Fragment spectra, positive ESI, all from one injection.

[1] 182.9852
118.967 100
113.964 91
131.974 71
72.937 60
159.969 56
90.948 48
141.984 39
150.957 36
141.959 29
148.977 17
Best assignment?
Reads as inorganic or metal-containing ion. tR 429 s.

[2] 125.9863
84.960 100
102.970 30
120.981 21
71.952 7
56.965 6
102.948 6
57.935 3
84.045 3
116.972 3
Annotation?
Reads as inorganic or metal-containing ion. tR 441 s.

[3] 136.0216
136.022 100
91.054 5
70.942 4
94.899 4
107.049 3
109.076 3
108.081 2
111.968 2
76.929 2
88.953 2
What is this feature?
Reads as inorganic or metal-containing ion. A better scan would help confirm this. tR 431 s.

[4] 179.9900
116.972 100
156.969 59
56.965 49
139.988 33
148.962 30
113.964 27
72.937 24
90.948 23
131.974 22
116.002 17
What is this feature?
Reads as inorganic or metal-containing ion. tR 433 s.

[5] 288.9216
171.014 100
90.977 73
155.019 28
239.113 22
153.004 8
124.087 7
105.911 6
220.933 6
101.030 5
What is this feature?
Reads as inorganic or metal-containing ion. A better scan would help confirm this. tR 441 s.

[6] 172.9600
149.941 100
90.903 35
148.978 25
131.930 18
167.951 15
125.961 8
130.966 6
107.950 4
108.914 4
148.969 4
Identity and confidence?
Reads as inorganic or metal-containing ion. tR 434 s.

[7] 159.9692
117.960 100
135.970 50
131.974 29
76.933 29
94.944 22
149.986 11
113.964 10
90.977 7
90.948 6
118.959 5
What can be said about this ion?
Reads as inorganic or metal-containing ion. tR 430 s.

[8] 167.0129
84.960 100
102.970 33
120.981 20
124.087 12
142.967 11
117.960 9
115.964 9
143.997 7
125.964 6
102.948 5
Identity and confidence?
Reads as inorganic or metal-containing ion. tR 441 s.

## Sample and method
Acquired on: Q Exactive
This injection: run type: standard; material: glycodeoxycholic acid; method: C18 reverse phase, positive ESI, Q Exactive
Title: ONR Primary Bile acids
